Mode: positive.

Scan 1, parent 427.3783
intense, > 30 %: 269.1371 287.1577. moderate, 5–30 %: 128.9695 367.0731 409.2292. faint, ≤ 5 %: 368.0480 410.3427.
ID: Ion formula C26H51O4+; adduct and structure open. This scan alone may not settle the call. Much of the strong signal is not assigned to this ion. RT = 1103 s

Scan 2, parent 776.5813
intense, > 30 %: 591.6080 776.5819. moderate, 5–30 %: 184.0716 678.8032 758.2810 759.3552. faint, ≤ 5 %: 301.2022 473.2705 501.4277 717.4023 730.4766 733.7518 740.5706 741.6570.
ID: Ion formula probably C42H83NO9P+. This scan alone may not settle the call. RT = 1137 s

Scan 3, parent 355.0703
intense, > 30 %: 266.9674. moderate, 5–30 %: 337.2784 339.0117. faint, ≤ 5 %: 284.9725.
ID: Reads as siloxane background ion. This scan alone may not settle the call. RT = 1196 s

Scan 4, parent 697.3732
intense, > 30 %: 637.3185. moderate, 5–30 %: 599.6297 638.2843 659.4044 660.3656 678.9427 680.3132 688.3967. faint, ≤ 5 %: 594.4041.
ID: Candidate ion formulas, none certain: C43H53O8+, score 0.11. RT = 1272 s

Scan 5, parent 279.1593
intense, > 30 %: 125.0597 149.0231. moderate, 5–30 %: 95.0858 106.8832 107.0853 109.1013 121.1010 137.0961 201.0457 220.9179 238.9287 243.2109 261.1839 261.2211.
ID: C16H23O4+; most likely C16H22O4 as [M+H]+. No structure assigned. Likely class: Benzene and substituted derivatives. RT = 1213 s.
Peak formulas, by exact mass: 149.0231 = C8H5O3+ loss of C8H18O; 137.0961 = C9H13O+ loss of C7H10O3; 125.0597 = C7H9O2+ loss of C9H14O2; 121.1010 = C9H13+ loss of C7H10O4; 109.1013 = C8H13+ loss of C8H10O4; 107.0853 = C8H11+ loss of C8H12O4; 95.0858 = C7H11+ loss of C9H12O4
Candidates for C16H22O4 [M+H]+, with the chance of each: 0.09 Dibutyl phthalate, CCCCOC(=O)c1ccccc1C(=O)OCCCC; 0.03 Octyl hydrogen phthalate, CCCCCCCCOC(=O)c1ccccc1C(=O)O; 0.03 Diisobutyl phthalate, CC(C)COC(=O)c1ccccc1C(=O)OCC(C)C; 0.85 something else

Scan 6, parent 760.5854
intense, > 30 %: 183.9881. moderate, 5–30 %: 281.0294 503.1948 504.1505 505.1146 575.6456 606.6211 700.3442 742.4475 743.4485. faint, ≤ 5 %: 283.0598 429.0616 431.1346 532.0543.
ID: Ion formula C42H83NO8P+; adduct and structure open. RT = 1099 s

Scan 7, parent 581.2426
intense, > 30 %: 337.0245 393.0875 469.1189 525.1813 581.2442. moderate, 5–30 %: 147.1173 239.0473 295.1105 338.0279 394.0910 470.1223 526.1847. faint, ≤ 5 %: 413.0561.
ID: Precursor loses C4H8 to 525.1813. Small ions: 147.1173 C11H15+. RT = 1267 s

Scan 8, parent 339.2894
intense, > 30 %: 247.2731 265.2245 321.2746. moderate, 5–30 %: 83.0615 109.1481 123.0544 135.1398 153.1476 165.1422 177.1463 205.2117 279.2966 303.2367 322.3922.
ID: Ion formula C21H39O3+; adduct and structure open. This scan alone may not settle the call. RT = 1074 s

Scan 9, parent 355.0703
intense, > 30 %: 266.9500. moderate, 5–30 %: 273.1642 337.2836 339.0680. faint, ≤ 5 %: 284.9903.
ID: Reads as siloxane background ion. This scan alone may not settle the call. RT = 1129 s

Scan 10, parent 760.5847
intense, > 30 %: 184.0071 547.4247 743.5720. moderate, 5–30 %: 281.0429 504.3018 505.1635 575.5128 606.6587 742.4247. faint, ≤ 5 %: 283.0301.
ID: A weak lead: PC 34:1, C42H83NO8P, [M]+. RT = 1165 s

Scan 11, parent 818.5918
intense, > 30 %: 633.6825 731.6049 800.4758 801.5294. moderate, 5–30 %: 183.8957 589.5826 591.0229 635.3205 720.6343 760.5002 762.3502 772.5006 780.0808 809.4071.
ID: Ion formula probably C44H85NO10P+. This scan alone may not settle the call. Much of the strong signal is not assigned to this ion. RT = 1124 s

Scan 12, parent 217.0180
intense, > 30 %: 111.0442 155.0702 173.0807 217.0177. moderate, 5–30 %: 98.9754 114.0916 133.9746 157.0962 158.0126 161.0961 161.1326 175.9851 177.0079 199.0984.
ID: Small ions: 111.0442 C6H7O2+. RT = 1140 s

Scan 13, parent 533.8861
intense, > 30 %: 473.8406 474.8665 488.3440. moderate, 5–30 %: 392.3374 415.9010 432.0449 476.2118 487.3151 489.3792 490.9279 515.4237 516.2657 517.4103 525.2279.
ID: Reads as inorganic or metal-containing ion. This scan alone may not settle the call. RT = 1120 s

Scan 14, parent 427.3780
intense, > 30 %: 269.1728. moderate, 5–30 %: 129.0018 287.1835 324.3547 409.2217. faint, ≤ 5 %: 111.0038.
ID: Ion formula C26H51O4+; adduct and structure open. This scan alone may not settle the call. Much of the strong signal is not assigned to this ion. RT = 1248 s

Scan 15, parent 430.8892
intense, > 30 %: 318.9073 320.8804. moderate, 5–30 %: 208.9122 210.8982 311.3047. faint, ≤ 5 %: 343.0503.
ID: Reads as inorganic or metal-containing ion. This scan alone may not settle the call. RT = 1164 s

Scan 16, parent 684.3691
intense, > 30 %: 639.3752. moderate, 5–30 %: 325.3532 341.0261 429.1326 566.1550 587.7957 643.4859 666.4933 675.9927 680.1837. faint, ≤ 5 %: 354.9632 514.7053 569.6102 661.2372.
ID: Reads as siloxane background ion. This scan alone may not settle the call. RT = 1294 s

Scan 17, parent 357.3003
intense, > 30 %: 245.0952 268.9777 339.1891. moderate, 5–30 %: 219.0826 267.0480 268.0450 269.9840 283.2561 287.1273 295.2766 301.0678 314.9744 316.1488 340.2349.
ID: Ion formula probably C21H41O4+. This scan alone may not settle the call. RT = 1167 s

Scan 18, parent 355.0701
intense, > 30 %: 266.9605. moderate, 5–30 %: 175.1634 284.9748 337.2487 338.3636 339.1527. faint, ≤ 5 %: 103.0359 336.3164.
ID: Reads as siloxane background ion. This scan alone may not settle the call. RT = 1061 s

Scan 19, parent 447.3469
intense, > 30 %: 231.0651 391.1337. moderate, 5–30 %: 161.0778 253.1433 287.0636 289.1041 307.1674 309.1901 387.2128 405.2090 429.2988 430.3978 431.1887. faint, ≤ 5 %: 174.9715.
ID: Ion formula probably C28H47O4+. Much of the strong signal is not assigned to this ion. RT = 1112 s

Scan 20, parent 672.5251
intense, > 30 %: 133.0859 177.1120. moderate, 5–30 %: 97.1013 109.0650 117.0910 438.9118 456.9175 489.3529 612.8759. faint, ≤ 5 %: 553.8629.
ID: [M+NH4]+ of C34H70O11; a weak lead is CCCCCCCCCCCCCCOCCOCCOCCOCCOCCOCCOCCOCCOCCOCCO or something close to it. Likely class: Organooxygen compounds. RT = 1232 s.
Peak formulas, by exact mass: 177.1120 = C8H17O4+; 133.0859 = C6H13O3+; 117.0910 = C6H13O2+; 109.0650 = C7H9O+; 97.1013 = C7H13+
Candidates for C34H70O11 [M+NH4]+, with the chance of each: 0.52 CCCCCCCCCCCCCCOCCOCCOCCOCCOCCOCCOCCOCCOCCOCCO; 0.48 something else

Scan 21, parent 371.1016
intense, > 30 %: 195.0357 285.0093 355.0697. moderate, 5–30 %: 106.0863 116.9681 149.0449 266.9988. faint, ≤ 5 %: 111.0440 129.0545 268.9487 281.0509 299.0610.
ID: Reads as siloxane background ion. RT = 1303 s

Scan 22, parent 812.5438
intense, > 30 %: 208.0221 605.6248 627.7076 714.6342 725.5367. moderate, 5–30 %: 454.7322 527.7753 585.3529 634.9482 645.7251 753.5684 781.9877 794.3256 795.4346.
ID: Ion formula probably C44H79NO10P+. RT = 1125 s

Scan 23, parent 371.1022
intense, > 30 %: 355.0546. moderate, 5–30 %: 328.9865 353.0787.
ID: Reads as siloxane background ion. This scan alone may not settle the call. RT = 1159 s

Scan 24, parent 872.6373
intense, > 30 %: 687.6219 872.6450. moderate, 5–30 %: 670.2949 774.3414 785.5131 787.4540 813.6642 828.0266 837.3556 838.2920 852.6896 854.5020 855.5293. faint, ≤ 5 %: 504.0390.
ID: Ion formula probably C48H91NO10P+. Likely class: Glycerophospholipids. RT = 1188 s

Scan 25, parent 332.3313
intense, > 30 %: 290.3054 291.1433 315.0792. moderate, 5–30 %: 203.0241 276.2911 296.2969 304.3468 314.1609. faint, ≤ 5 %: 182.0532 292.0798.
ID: Ion formula probably C23H42N+. RT = 1105 s

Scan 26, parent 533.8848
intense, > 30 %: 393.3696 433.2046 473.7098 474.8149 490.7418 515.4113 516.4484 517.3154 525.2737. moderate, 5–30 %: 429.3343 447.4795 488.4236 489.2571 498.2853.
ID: Reads as inorganic or metal-containing ion. This scan alone may not settle the call. RT = 1213 s

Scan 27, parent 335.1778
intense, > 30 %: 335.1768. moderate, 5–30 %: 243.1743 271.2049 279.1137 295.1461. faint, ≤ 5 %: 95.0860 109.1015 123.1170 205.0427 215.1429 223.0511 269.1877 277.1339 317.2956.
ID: Small ions: 123.1170 C9H15+, 109.1015 C8H13+, 95.0860 C7H11+. RT = 1148 s

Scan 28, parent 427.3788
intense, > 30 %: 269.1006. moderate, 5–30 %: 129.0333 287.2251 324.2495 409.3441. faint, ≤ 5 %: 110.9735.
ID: Ion formula C26H51O4+; adduct and structure open. This scan alone may not settle the call. Much of the strong signal is not assigned to this ion. RT = 1181 s

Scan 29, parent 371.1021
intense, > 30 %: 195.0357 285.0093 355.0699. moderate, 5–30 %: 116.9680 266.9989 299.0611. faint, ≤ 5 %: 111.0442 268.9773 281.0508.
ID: Reads as siloxane background ion. RT = 1093 s

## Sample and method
Organism or sample type: Homo sapiens
Acquired on: LTQ Orbitrap Velos
Preparation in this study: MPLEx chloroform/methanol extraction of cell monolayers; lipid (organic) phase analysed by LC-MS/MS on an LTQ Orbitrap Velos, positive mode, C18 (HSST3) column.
Method: lipidomics LC-MS/MS, positive mode, C18 column, LTQ Orbitrap Velos
Extract: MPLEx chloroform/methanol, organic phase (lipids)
Material: cultured lung cells, lipid extract
Strain: Calu-3
Treatment: mock infection
Time: 0 h
Dataset: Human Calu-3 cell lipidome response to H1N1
